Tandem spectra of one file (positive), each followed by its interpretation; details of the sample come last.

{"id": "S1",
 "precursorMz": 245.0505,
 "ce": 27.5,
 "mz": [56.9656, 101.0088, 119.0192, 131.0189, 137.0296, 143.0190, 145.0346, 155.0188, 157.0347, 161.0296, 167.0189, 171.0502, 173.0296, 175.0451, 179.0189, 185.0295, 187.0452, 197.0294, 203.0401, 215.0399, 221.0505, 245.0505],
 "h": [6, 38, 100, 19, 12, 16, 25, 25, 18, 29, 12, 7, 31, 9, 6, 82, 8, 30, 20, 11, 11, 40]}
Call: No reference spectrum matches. Formula: undetermined. Precursor loses CH2O to 215.0399, C2H2O to 203.0401, C2H4O2 to 185.0295.

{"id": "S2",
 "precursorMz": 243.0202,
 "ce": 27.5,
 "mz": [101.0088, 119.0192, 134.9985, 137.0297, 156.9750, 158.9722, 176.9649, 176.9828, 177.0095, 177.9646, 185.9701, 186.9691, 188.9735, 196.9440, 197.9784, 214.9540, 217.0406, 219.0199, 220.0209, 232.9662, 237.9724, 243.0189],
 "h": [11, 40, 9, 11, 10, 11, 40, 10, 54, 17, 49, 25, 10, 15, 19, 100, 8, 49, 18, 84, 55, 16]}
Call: Likely inorganic or metal-containing ion. (p = 0.65).

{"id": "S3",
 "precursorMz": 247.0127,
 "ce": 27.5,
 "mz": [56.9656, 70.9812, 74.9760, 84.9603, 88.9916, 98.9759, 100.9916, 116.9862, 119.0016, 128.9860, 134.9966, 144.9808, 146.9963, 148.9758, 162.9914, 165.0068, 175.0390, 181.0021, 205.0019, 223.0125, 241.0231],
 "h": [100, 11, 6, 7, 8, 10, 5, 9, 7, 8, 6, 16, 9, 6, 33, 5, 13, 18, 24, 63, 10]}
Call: Reads as calcium adduct ion (CaC7H11O7+). (p = 0.93).

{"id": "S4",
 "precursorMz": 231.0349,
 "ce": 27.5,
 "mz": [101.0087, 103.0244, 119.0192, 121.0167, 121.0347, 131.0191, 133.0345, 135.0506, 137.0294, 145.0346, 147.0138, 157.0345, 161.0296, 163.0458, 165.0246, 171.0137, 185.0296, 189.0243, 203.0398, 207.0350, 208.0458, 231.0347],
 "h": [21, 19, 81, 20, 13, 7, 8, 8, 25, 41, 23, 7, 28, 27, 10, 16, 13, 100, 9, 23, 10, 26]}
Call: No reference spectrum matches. Formula: undetermined. Precursor loses C2H2O to 189.0243, CH2O2 to 185.0296, C2H4O2 to 171.0137, C3H2O3 to 145.0346.

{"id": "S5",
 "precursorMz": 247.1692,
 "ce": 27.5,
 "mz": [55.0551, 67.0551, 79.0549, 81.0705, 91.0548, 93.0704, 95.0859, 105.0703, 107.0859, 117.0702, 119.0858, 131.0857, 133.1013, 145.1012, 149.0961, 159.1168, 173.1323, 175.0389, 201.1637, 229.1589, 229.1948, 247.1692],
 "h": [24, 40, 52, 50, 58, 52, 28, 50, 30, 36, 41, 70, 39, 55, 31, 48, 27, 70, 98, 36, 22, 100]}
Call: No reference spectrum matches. Formula: undetermined. Precursor loses H2O to 229.1589, CH2O2 to 201.1637. By mass alone: 173.1323 C13H17+, 159.1168 C12H15+, 149.0961 C10H13O+, 145.1012 C11H13+, 133.1013 C10H13+, 131.0857 C10H11+, 119.0858 C9H11+, 117.0702 C9H9+, 107.0859 C8H11+, 105.0703 C8H9+, 95.0859 C7H11+, 93.0704 C7H9+, 91.0548 C7H7+, 81.0705 C6H9+, 79.0549 C6H7+. Commonly read as 91.0548 (benzyl or tropylium), though other structures fit.

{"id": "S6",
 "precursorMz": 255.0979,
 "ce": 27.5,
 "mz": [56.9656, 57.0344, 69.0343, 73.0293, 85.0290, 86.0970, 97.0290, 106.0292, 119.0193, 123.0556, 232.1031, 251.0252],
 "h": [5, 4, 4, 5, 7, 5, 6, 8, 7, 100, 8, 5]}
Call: Likely Nicotinamide riboside, NC(=O)c1ccc[n+](C2OC(CO)C(O)C2O)c1 (C11H15N2O5, [M]+). (p = 0.83).
Possible structures for C11H15N2O5 [M]+ (probability): Nicotinamide riboside, NC(=O)c1ccc[n+](C2OC(CO)C(O)C2O)c1 83%; not listed 17%
Annotated peaks: 123.0556 = C6H7N2O+; 106.0292 = C6H4NO+; 97.0290 = C5H5O2+; 86.0970 = C5H12N+; 85.0290 = C4H5O2+; 73.0293 = C3H5O2+; 69.0343 = C4H5O+; 57.0344 = C3H5O+

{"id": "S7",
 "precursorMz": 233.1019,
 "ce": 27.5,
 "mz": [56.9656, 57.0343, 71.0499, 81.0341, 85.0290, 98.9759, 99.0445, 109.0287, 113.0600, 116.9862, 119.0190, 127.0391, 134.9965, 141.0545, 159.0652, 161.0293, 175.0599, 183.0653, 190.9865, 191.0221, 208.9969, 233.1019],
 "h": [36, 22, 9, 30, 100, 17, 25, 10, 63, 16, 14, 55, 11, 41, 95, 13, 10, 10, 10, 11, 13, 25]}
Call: Ion formula probably C10H17O6+. (p = 0.78).
Annotated peaks: 233.1019 = C10H17O6+ (precursor); 183.0653 = C9H11O4+; 175.0599 = C7H11O5+; 159.0652 = C7H11O4+; 141.0545 = C7H9O3+; 127.0391 = C6H7O3+; 113.0600 = C6H9O2+; 109.0287 = C6H5O2+; 99.0445 = C5H7O2+; 85.0290 = C4H5O2+; 81.0341 = C5H5O+; 71.0499 = C4H7O+; 57.0343 = C3H5O+

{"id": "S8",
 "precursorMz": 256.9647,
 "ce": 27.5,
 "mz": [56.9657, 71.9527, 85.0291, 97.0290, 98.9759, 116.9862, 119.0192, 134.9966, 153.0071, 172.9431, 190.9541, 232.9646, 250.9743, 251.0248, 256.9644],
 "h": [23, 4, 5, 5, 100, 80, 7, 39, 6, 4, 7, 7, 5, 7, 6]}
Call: Likely inorganic or metal-containing ion. (p = 0.80).

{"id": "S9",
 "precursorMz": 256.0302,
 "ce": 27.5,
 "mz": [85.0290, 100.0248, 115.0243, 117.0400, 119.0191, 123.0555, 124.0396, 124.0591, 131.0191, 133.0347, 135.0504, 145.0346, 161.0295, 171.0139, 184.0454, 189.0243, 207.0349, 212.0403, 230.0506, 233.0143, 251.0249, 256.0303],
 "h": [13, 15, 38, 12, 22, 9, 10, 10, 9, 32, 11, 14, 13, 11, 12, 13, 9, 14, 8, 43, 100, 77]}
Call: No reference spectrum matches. Formula: undetermined. Precursor loses CO2 to 212.0403.

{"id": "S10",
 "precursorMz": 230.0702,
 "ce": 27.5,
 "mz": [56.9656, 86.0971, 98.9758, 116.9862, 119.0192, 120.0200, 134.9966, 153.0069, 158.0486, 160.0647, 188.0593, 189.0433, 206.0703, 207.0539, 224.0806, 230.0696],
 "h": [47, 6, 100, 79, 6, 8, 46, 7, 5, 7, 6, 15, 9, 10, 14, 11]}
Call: Reads as calcium adduct ion (CaC8H16NO4+). (p = 0.90).

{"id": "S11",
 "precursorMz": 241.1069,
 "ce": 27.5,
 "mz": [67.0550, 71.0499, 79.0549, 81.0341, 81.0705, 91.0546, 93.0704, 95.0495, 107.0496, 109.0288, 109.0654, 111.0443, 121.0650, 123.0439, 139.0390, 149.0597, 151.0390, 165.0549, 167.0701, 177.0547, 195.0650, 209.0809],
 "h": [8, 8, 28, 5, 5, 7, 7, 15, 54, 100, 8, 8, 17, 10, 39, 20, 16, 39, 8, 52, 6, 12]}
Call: C12H17O5+; most likely C12H16O5 as [M+H]+. No structure assigned. (p = 0.86).
Possible structures for C12H16O5 [M+H]+ (probability): COC(=O)C1=COC(OC)C2C(C)C(=O)CC12 11%; COC(=O)C1=COC(C)C(C=O)C1CC(C)=O 6%; COC(=O)C1=COC(OC)C2C(C=O)CCC12 4%; not listed 79%
Annotated peaks: 209.0809 = C11H13O4+; 195.0650 = C10H11O4+; 177.0547 = C10H9O3+; 167.0701 = C9H11O3+; 165.0549 = C9H9O3+; 151.0390 = C8H7O3+; 149.0597 = C9H9O2+; 139.0390 = C7H7O3+; 123.0439 = C7H7O2+; 121.0650 = C8H9O+; 111.0443 = C6H7O2+; 109.0654 = C7H9O+; 109.0288 = C6H5O2+; 107.0496 = C7H7O+; 95.0495 = C6H7O+; 93.0704 = C7H9+; 91.0546 = C7H7+; 81.0705 = C6H9+; 81.0341 = C5H5O+; 79.0549 = C6H7+; 71.0499 = C4H7O+; 67.0550 = C5H7+

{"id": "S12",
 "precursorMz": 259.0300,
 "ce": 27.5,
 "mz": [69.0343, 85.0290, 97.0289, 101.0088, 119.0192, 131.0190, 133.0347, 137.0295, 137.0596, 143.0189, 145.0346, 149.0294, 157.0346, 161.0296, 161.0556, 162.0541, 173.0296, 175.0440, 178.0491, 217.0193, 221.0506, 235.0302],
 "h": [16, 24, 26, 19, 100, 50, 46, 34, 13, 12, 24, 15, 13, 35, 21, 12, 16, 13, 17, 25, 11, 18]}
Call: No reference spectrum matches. Formula: undetermined. Precursor loses C2H2O to 217.0193, C3H2O3 to 173.0296.

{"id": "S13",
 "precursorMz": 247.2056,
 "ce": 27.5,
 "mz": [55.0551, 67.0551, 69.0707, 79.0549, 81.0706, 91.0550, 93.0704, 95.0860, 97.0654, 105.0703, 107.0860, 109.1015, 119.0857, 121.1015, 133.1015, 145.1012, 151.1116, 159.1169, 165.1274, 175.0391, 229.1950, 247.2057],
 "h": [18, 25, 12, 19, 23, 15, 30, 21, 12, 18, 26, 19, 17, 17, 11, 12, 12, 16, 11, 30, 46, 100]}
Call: Tentatively the lipid FA 17:3 (C17H28O2, [M+H-H2O]+). (p = 0.68).
Annotated peaks: 247.2057 = C17H27O+ (precursor); 229.1950 = C17H25+; 165.1274 = C11H17O+; 159.1169 = C12H15+; 151.1116 = C10H15O+; 145.1012 = C11H13+; 133.1015 = C10H13+; 121.1015 = C9H13+; 119.0857 = C9H11+; 109.1015 = C8H13+; 107.0860 = C8H11+; 105.0703 = C8H9+; 97.0654 = C6H9O+; 95.0860 = C7H11+; 93.0704 = C7H9+; 91.0550 = C7H7+; 81.0706 = C6H9+; 79.0549 = C6H7+; 69.0707 = C5H9+; 67.0551 = C5H7+; 55.0551 = C4H7+

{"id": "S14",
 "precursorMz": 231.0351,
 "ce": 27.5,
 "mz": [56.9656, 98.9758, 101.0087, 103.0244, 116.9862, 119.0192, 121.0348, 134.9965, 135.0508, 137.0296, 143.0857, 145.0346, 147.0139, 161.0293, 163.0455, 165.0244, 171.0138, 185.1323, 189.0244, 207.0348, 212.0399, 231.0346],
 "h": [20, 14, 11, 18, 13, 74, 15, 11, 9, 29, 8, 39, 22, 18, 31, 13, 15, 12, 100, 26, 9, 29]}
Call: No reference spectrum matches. Formula: undetermined. Precursor loses C2H2O to 189.0244, C2H4O2 to 171.0138, C3H2O3 to 145.0346.

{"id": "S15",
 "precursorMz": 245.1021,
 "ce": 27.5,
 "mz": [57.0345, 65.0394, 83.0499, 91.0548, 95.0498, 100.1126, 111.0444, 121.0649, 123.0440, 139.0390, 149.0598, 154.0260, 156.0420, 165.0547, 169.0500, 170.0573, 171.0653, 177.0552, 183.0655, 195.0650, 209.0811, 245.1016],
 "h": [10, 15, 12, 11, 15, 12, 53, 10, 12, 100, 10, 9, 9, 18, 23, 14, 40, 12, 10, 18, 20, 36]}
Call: [M+H]+ of C11H16O6; a weak lead is 3-(4-hydroxy-3,5-dimethoxyphenoxy)propane-1,2-diol, COc1cc(OCC(O)CO)cc(OC)c1O or something close to it. (p = 0.50).
Possible structures for C11H16O6 [M+H]+ (probability): 3-(4-hydroxy-3,5-dimethoxyphenoxy)propane-1,2-diol, COc1cc(OCC(O)CO)cc(OC)c1O 26%; not listed 74%
Annotated peaks: 245.1016 = C11H17O6+ (precursor); 209.0811 = C11H13O4+; 195.0650 = C10H11O4+; 183.0655 = C9H11O4+; 177.0552 = C10H9O3+; 171.0653 = C8H11O4+; 170.0573 = C8H10O4+•; 169.0500 = C8H9O4+; 165.0547 = C9H9O3+; 149.0598 = C9H9O2+; 139.0390 = C7H7O3+; 123.0440 = C7H7O2+; 121.0649 = C8H9O+; 111.0444 = C6H7O2+; 95.0498 = C6H7O+; 91.0548 = C7H7+; 83.0499 = C5H7O+; 65.0394 = C5H5+; 57.0345 = C3H5O+

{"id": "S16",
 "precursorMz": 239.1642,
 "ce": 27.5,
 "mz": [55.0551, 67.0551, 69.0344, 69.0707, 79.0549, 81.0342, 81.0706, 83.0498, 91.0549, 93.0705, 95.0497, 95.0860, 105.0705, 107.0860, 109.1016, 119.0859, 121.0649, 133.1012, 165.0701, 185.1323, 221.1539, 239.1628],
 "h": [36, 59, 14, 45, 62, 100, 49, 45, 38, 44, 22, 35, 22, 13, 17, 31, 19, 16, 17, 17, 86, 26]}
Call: C14H23O3+; most likely C14H22O3 as [M+H]+. No structure assigned. (p = 0.84).
Possible structures for C14H22O3 [M+H]+ (probability): 10-(furan-2-yl)decanoic acid, O=C(O)CCCCCCCCCc1ccco1 (in silico) 12%; 10-(furan-3-yl)decanoic acid, O=C(O)CCCCCCCCCc1ccoc1 7%; not listed 81%
Annotated peaks: 239.1628 = C14H23O3+ (precursor); 221.1539 = C14H21O2+; 185.1323 = C14H17+; 133.1012 = C10H13+; 121.0649 = C8H9O+; 119.0859 = C9H11+; 109.1016 = C8H13+; 107.0860 = C8H11+; 105.0705 = C8H9+; 95.0860 = C7H11+; 95.0497 = C6H7O+; 93.0705 = C7H9+; 91.0549 = C7H7+; 83.0498 = C5H7O+; 81.0706 = C6H9+; 81.0342 = C5H5O+; 79.0549 = C6H7+; 69.0707 = C5H9+; 69.0344 = C4H5O+; 67.0551 = C5H7+; 55.0551 = C4H7+

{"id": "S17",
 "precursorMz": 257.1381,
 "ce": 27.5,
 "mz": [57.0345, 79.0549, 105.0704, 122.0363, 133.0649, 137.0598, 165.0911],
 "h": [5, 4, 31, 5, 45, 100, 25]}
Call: [M+H]+ of C13H20O5; best candidate, uncertain: 2-[4-(3-Hydroxypropyl)-2-methoxyphenoxy]-1,3-propanediol, COc1cc(CCCO)ccc1OC(CO)CO. (p = 0.65).
Possible structures for C13H20O5 [M+H]+ (probability): 2-[4-(3-Hydroxypropyl)-2-methoxyphenoxy]-1,3-propanediol, COc1cc(CCCO)ccc1OC(CO)CO 65%; not listed 35%
Annotated peaks: 165.0911 = C10H13O2+; 137.0598 = C8H9O2+; 133.0649 = C9H9O+; 105.0704 = C8H9+; 79.0549 = C6H7+; 57.0345 = C3H5O+

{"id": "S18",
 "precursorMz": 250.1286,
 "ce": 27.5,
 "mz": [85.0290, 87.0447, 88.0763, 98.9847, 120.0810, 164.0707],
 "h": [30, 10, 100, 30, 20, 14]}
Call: C10H20NO6+; most likely C10H19NO6 as [M+H]+. No structure assigned. (p = 0.90).
Possible structures for C10H19NO6 [M+H]+ (probability): 2-(hydroxymethyl)-6-morpholin-4-yloxane-3,4,5-triol, OCC1OC(N2CCOCC2)C(O)C(O)C1O 9%; N-[3,4,5-trihydroxy-6-(hydroxymethyl)oxan-2-yl]butanamide, CCCC(=O)NC1OC(CO)C(O)C(O)C1O 3%; not listed 88%
Annotated peaks: 164.0707 = C9H10NO2+; 120.0810 = C8H10N+; 88.0763 = C4H10NO+; 87.0447 = C4H7O2+; 85.0290 = C4H5O2+

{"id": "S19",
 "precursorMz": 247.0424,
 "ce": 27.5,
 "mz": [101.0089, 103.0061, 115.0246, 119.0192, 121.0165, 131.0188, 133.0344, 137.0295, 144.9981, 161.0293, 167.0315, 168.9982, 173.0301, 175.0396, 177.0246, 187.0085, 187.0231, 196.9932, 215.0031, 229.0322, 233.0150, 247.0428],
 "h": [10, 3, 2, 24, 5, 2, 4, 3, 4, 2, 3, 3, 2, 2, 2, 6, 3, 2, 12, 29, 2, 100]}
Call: C7H12NaO8+; most likely C7H12O8 as [M+Na]+. No structure assigned.

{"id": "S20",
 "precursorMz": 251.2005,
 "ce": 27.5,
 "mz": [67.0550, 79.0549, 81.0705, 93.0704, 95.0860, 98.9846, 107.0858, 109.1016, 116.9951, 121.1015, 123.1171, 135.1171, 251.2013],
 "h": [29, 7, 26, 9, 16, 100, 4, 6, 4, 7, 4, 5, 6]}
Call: Ion formula C16H27O2+; adduct and structure open. Much of the strong signal is not assigned to this ion.

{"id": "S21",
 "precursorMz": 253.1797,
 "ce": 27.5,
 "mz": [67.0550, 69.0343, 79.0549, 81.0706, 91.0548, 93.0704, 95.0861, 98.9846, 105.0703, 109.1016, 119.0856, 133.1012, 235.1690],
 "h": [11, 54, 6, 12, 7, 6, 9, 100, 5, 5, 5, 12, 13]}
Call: Ion formula C15H25O3+; adduct and structure open. (p = 1.00).
Annotated peaks: 235.1690 = C15H23O2+; 133.1012 = C10H13+; 119.0856 = C9H11+; 109.1016 = C8H13+; 105.0703 = C8H9+; 95.0861 = C7H11+; 93.0704 = C7H9+; 91.0548 = C7H7+; 81.0706 = C6H9+; 79.0549 = C6H7+; 69.0343 = C4H5O+; 67.0550 = C5H7+

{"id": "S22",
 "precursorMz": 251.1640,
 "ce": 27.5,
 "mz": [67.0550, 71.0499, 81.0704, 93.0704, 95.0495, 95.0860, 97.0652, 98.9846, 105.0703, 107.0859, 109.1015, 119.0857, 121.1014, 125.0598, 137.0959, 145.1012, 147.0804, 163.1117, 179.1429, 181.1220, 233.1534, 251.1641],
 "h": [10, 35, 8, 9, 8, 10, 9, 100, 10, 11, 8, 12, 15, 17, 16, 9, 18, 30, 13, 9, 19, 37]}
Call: C15H23O3+; most likely C15H22O3 as [M+H]+. No structure assigned. (p = 0.80).
Annotated peaks: 251.1641 = C15H23O3+ (precursor); 233.1534 = C15H21O2+; 181.1220 = C11H17O2+; 179.1429 = C12H19O+; 163.1117 = C11H15O+; 147.0804 = C10H11O+; 145.1012 = C11H13+; 137.0959 = C9H13O+; 125.0598 = C7H9O2+; 121.1014 = C9H13+; 119.0857 = C9H11+; 109.1015 = C8H13+; 107.0859 = C8H11+; 105.0703 = C8H9+; 97.0652 = C6H9O+; 95.0860 = C7H11+; 95.0495 = C6H7O+; 93.0704 = C7H9+; 81.0704 = C6H9+; 71.0499 = C4H7O+; 67.0550 = C5H7+

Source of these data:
Organism listed for the study: Lonicera japonica
Mass spectrometer: Q Exactive
Study: Reference metabolome of Lonicera japonica, several tissues, redundant spectra removed
